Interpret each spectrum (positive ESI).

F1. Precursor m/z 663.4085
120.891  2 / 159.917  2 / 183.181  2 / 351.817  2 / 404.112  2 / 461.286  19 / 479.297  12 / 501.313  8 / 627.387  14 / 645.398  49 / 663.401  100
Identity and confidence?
Precursor loses H2O to 645.398, 2 H2O to 627.387. No formula scored well. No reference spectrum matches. Eluted at 10.7 min.

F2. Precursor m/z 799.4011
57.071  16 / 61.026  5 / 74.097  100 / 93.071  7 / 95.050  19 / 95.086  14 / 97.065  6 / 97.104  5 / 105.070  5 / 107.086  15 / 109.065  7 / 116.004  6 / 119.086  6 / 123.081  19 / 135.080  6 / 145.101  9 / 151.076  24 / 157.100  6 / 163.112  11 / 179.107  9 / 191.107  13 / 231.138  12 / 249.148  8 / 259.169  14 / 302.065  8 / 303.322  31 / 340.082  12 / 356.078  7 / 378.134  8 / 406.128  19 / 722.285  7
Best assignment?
Tentative composition C42H59N2O13+. Confidence 0.61. Eluted at 11.1 min.
Peak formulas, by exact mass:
  406.128 = C23H20NO6+
  378.134 = C22H20NO5+
  356.078 = C18H14NO7+
  340.082 = C18H14NO6+
  259.169 = C17H23O2+
  231.138 = C15H19O2+
  191.107 = C12H15O2+
  179.107 = C11H15O2+
  163.112 = C11H15O+
  151.076 = C9H11O2+
  145.101 = C11H13+
  135.080 = C9H11O+
  123.081 = C8H11O+
  119.086 = C9H11+
  109.065 = C7H9O+
  107.086 = C8H11+
  105.070 = C8H9+
  97.065 = C6H9O+
  95.086 = C7H11+
  95.050 = C6H7O+
  93.071 = C7H9+
  74.097 = C4H12N+
  57.071 = C4H9+

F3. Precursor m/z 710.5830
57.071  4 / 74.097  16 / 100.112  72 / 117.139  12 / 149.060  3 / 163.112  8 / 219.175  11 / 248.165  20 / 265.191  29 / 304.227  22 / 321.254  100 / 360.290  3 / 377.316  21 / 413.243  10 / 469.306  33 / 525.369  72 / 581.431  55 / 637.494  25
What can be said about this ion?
Small ions: 163.112 C11H15O+, 117.139 C6H17N2+, 100.112 C6H14N+, 74.097 C4H12N+. No formula scored well. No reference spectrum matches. Eluted at 10.6 min.

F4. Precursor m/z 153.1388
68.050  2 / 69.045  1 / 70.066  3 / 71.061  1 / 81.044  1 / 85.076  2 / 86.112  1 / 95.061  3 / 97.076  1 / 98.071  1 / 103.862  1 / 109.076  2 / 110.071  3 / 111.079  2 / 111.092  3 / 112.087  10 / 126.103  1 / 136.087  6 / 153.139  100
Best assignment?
Composition C9H17N2+; not identified further. Eluted at 11.3 min.

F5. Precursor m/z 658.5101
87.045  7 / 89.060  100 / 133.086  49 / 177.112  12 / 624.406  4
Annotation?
Ion C33H72NO11+, likely [M+NH4]+ of C33H68O11; structure open. Likely class: Organooxygen compounds. Confidence 0.77. Eluted at 10.6 min.
Possible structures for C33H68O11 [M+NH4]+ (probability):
  C13-Alcohol-10-ethoxylate, CCCCCCCCCCCCCOCCOCCOCCOCCOCCOCCOCCOCCOCCOCCO 23%
  CCCCCCCCCCCC(C)OCCOCCOCCOCCOCCOCCOCCOCCOCCOCCO 20%
  CC(C)CCCCCCCCCCOCCOCCOCCOCCOCCOCCOCCOCCOCCOCCO 5%
  other 52%
Peak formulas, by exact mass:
  177.112 = C8H17O4+
  133.086 = C6H13O3+
  89.060 = C4H9O2+
  87.045 = C4H7O2+

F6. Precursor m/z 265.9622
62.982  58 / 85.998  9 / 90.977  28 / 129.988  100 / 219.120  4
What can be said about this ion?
Reads as inorganic or metal-containing ion. Confidence 0.80. Eluted at 10.8 min.

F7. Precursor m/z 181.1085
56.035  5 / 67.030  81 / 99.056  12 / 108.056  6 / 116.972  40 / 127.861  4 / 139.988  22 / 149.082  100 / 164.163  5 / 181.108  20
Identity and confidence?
Tentative composition C8H13N4O+. Confidence 0.81. Eluted at 11.3 min.
Peak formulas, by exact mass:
  181.108 = C8H13N4O+ precursor
  149.082 = C7H9N4+ (loss of CH4O)
  108.056 = C5H6N3+ (loss of C3H7NO)
  99.056 = C4H7N2O+ (loss of C4H6N2)
  67.030 = C3H3N2+

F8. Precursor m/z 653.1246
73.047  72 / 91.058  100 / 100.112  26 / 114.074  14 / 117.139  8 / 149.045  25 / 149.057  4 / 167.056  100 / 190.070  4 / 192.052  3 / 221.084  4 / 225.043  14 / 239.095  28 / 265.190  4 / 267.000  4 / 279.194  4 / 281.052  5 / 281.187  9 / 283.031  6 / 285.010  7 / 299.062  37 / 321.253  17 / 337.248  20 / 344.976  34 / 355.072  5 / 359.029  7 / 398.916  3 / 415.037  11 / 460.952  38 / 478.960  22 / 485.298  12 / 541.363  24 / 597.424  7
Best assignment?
Reads as siloxane background ion. Confidence 0.95. Eluted at 10.6 min.

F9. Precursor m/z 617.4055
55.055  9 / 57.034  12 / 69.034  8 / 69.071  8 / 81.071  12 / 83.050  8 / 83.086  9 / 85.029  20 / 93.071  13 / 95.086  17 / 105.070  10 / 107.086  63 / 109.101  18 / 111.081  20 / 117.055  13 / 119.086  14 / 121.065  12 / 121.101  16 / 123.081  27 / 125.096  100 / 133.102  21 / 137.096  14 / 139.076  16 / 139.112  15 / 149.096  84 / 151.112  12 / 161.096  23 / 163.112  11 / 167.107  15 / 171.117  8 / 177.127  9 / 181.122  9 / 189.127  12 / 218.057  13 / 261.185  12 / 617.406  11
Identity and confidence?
Tentative composition C36H57O8+. Confidence 0.58. Eluted at 10.9 min.
Peak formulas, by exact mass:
  617.406 = C36H57O8+ precursor
  261.185 = C17H25O2+
  218.057 = C12H10O4+•
  189.127 = C13H17O+
  181.122 = C11H17O2+
  177.127 = C12H17O+
  171.117 = C13H15+
  167.107 = C10H15O2+
  163.112 = C11H15O+
  161.096 = C11H13O+
  151.112 = C10H15O+
  149.096 = C10H13O+
  139.112 = C9H15O+
  139.076 = C8H11O2+
  137.096 = C9H13O+
  133.102 = C10H13+
  125.096 = C8H13O+
  123.081 = C8H11O+
  121.101 = C9H13+
  121.065 = C8H9O+
  119.086 = C9H11+
  117.055 = C5H9O3+
  111.081 = C7H11O+
  109.101 = C8H13+
  107.086 = C8H11+
  105.070 = C8H9+
  95.086 = C7H11+
  93.071 = C7H9+
  85.029 = C4H5O2+
  83.086 = C6H11+
  83.050 = C5H7O+
  81.071 = C6H9+
  69.071 = C5H9+
  69.034 = C4H5O+
  57.034 = C3H5O+
  55.055 = C4H7+

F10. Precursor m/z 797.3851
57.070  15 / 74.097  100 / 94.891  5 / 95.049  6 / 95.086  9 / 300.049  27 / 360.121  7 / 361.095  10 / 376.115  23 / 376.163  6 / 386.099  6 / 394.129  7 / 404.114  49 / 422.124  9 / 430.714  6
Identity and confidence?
Small ions: 95.086 C7H11+, 95.049 C6H7O+, 74.097 C4H12N+, 57.070 C4H9+. No formula scored well. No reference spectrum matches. Eluted at 11.2 min.

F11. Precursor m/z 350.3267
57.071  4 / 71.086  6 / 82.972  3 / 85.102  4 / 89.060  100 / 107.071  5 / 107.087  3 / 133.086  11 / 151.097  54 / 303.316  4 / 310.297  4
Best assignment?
[M+NH4]+ of C19H40O4; a weak lead is 2-[2-(2-tridecoxyethoxy)ethoxy]ethanol, CCCCCCCCCCCCCOCCOCCOCCO or something close to it. Confidence 0.56. Eluted at 10.7 min.
Possible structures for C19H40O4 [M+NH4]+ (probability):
  2-[2-(2-tridecoxyethoxy)ethoxy]ethanol, CCCCCCCCCCCCCOCCOCCOCCO 56%
  2-[2-[2-(11-methyldodecoxy)ethoxy]ethoxy]ethanol, CC(C)CCCCCCCCCCOCCOCCOCCO 7%
  other 37%
Peak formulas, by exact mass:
  151.097 = C6H15O4+
  107.071 = C4H11O3+
  71.086 = C5H11+
  57.071 = C4H9+

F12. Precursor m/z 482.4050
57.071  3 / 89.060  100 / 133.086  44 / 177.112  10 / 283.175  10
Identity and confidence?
Ion C25H56NO7+, likely [M+NH4]+ of C25H52O7; structure open. Confidence 0.88. Eluted at 10.6 min.
Possible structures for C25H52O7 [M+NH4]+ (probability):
  CCCCCCCCCCCCCOCCOCCOCCOCCOCCOCCO 27%
  CCCCCCCCCCCC(C)OCCOCCOCCOCCOCCOCCO (in silico) 8%
  other 65%
Peak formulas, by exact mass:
  283.175 = C12H27O7+

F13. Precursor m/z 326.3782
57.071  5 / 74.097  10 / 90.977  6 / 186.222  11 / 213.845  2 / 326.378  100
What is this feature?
[M]+ of C22H48N; probably Didecyl-dimethylammonium, CCCCCCCCCC[N+](C)(C)CCCCCCCCCC or a near isomer. Confidence 0.81. Eluted at 11.3 min.
Possible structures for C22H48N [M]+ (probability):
  Didecyl-dimethylammonium, CCCCCCCCCC[N+](C)(C)CCCCCCCCCC 48%
  other 52%
Peak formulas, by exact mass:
  326.378 = C22H48N+ precursor
  186.222 = C12H28N+
  74.097 = C4H12N+
  57.071 = C4H9+

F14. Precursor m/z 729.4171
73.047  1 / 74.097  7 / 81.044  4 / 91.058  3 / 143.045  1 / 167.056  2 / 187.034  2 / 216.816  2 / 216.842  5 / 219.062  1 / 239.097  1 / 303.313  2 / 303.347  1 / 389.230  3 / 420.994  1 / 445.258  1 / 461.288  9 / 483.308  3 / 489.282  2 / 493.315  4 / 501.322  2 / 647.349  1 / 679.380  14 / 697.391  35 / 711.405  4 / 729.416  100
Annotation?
Precursor loses CH4O to 697.391. Small ions: 74.097 C4H12N+. No formula scored well. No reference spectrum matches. Eluted at 10.9 min.

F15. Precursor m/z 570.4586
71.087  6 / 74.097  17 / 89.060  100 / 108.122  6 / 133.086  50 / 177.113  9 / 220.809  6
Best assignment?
Ion C29H64NO9+, likely [M+NH4]+ of C29H60O9; structure open. Confidence 0.70. Eluted at 11.1 min.
Possible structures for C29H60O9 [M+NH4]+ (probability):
  CCCCCCCCCCCCCOCCOCCOCCOCCOCCOCCOCCOCCO 19%
  other 81%
Peak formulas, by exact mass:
  177.113 = C8H17O4+
  133.086 = C6H13O3+
  89.060 = C4H9O2+
  71.087 = C5H11+

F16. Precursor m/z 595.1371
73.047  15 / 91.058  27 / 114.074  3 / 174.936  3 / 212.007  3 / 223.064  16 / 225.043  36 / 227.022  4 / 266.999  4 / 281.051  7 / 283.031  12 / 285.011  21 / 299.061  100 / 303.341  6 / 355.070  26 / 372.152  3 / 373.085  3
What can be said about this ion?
Reads as siloxane background ion. Confidence 0.95. Eluted at 10.7 min.

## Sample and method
Acquired on: Q Exactive HF
Study design: A mixture of natural product standards was analysed with three acquisition modes: data-dependent MS/MS, data-independent (SWATH) and all-ion fragmentation. The design compares acquisition methods with triplicate injections.
Preparation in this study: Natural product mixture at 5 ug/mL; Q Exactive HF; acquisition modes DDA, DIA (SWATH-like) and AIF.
Run details: dose: 5 ug/mL; material: mixture of natural product standards; run type: standard; method: data-dependent acquisition (DDA), Q Exactive HF
Data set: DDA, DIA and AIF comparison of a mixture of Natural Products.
